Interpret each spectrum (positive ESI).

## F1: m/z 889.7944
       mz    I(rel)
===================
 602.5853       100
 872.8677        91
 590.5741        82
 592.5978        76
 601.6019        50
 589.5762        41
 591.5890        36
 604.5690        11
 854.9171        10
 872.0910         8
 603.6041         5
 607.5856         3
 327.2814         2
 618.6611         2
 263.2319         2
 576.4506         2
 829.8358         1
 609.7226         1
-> Tentative composition C55H105N2O6+. Another ion of the same compound would help confirm this. RT 1673 s.

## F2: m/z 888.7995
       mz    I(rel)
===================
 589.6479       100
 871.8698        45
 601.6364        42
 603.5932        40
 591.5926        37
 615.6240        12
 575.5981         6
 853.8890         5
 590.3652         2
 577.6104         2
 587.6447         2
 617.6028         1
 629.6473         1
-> Tentative composition C56H106NO6+. RT 1678 s.

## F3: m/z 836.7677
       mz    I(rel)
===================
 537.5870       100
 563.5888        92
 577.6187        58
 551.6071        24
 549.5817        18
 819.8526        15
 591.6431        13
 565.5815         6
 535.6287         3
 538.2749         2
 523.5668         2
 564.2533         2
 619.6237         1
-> Ion formula C52H102NO6+; adduct and structure open. A better scan would help confirm this. RT 1679 s.

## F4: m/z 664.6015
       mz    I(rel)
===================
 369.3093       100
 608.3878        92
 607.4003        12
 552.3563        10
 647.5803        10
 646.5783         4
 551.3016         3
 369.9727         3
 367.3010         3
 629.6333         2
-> Tentative composition C45H78NO2+. A better scan would help confirm this. Some main peaks are unassigned, so the spectrum may be mixed. RT 1683 s.

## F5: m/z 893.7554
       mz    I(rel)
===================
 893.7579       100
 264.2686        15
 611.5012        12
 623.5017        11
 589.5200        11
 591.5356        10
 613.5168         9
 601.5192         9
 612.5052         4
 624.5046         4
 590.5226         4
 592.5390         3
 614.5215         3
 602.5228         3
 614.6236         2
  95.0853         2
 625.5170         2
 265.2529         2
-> Ion formula C56H102NaO6+; adduct and structure open. Confidence 0.96. RT 1683 s.
Peaks: 893.7579 C56H102NaO6+ precursor; 623.5017 C39H68NaO4+; 601.5192 C39H69O4+; 591.5356 C38H71O4+; 589.5200 C38H69O4+; 265.2529 C18H33O+; 95.0853 C7H11+

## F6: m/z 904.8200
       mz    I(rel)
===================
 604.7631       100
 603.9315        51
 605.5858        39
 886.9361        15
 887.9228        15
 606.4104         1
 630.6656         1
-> Tentative composition C57H108NO6+. The selected precursor is its M+2 isotope peak. RT 1692 s.

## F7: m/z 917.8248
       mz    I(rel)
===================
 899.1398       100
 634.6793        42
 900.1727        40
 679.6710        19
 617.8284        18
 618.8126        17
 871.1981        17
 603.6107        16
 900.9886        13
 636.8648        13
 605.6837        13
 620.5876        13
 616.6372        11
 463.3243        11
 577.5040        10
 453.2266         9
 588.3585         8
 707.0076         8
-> Tentative composition C57H109N2O6+. A better scan would help confirm this. RT 1693 s.

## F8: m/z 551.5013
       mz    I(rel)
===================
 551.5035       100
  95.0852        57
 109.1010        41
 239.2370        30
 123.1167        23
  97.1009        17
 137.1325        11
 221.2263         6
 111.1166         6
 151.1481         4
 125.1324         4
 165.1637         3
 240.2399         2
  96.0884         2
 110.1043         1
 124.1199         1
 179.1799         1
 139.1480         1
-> Ion formula C35H67O4+; adduct and structure open. Confidence 1.00. RT 1693 s.
Peaks: 551.5035 C35H67O4+ precursor; 239.2370 C16H31O+; 221.2263 C16H29+; 165.1637 C12H21+; 151.1481 C11H19+; 137.1325 C10H17+; 125.1324 C9H17+; 123.1167 C9H15+; 111.1166 C8H15+; 109.1010 C8H13+; 97.1009 C7H13+; 95.0852 C7H11+

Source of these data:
Organism or sample type: Homo sapiens
Mass spectrometer: LTQ Velos ETD
Study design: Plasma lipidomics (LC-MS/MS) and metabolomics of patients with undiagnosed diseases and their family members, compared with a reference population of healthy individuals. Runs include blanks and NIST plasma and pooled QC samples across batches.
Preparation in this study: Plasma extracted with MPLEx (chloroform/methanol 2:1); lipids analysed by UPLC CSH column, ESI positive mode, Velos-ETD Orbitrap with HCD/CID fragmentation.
Material: blood plasma
Method: LC-MS/MS lipidomics, positive mode
Data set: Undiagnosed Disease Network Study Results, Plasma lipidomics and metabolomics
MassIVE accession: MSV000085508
